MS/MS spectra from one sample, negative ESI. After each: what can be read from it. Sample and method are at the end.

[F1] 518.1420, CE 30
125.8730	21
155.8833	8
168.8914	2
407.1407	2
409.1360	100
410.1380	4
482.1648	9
Ranked ion formulas (unconfirmed): C22H29ClNO11- (score 0.08, explains 59%). Eluted at 6.0 min.

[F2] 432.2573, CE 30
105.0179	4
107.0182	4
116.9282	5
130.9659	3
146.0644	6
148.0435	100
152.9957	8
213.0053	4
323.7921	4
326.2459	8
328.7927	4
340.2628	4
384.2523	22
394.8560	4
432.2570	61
Tentative composition C25H38NO3S-. This ion alone may not settle the call. Eluted at 6.2 min.
Peak formulas, by exact mass: 146.0644: C6H12NOS-; 148.0435: C5H10NO2S-; 432.2570: precursor

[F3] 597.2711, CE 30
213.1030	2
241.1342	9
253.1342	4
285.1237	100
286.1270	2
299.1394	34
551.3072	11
Likely formula C34H38N4O6 ([M-H]-, ion C34H37N4O6-). Likely class: Tetrapyrroles and derivatives. Eluted at 6.2 min.
Peak formulas, by exact mass: 241.1342: C15H17N2O-; 253.1342: C16H17N2O-; 285.1237: C16H17N2O3-; 299.1394: C17H19N2O3-

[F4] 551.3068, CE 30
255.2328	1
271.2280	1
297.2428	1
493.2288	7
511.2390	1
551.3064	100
Ranked ion formulas (unconfirmed): C26H47O12- (score 0.78, explains 85%). Under C26H47O12-: fragment formulas: 493.2288 C22H37O12-, 297.2428 C18H33O3-, 271.2280 C16H31O3-, 255.2328 C16H31O2-. Eluted at 6.4 min.

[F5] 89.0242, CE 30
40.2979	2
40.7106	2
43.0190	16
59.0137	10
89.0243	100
Composition C3H5O3-; not identified further. Possibly formed in the source. Eluted at 6.5 min.
Peak formulas, by exact mass: 43.0190: C2H3O- (loss of CH2O2); 59.0137: C2H3O2- (loss of CH2O); 89.0243: precursor

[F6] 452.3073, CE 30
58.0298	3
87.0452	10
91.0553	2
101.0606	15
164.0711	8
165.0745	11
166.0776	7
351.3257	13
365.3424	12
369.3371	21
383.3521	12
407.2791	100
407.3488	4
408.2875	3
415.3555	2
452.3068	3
Unassigned. Eluted at 6.6 min.

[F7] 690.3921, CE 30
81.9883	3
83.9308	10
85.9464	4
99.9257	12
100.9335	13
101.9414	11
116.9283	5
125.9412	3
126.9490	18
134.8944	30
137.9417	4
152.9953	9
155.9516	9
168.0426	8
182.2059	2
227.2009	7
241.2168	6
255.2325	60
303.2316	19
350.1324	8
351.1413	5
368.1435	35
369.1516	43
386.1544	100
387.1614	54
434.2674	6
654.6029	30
No annotation. Eluted at 6.7 min.

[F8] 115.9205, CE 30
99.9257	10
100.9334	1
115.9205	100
Reads as inorganic or metal-containing ion. Eluted at 7.5 min.

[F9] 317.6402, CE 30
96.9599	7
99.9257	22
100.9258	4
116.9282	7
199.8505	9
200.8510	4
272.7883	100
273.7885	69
Reads as inorganic or metal-containing ion. The spectrum may be mixed. Eluted at 7.5 min.

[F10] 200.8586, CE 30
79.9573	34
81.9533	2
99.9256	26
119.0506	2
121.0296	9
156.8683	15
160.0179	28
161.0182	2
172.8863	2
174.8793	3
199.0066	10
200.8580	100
Reads as inorganic or metal-containing ion. Eluted at 7.5 min.

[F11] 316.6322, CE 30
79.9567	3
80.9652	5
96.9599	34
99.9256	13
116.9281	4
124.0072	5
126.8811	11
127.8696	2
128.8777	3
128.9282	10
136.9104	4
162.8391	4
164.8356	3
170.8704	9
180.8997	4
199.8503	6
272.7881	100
Reads as inorganic or metal-containing ion. The spectrum may be mixed. Eluted at 7.6 min.

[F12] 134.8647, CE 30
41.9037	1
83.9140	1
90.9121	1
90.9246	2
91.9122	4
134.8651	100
Reads as inorganic or metal-containing ion. Eluted at 7.6 min.

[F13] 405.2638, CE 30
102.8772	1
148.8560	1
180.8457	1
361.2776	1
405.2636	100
Tentative composition C24H37O5-. Eluted at 7.9 min.

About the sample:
Organism: Mus musculus
MS platform: Thermo Orbitrap Exploris 120
Preparation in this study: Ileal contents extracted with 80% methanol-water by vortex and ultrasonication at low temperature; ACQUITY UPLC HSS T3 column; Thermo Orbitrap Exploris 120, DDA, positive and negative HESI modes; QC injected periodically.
Dose: 0 mg/kg
Extract: 80% methanol-water
Strain: C57BL/6J
Time: 8 weeks
Material: ileal contents
Treatment: saline control (gavage)
Title: High fluoride exposure disrupts the intestinal microbiota and induces intestinal barrier damage
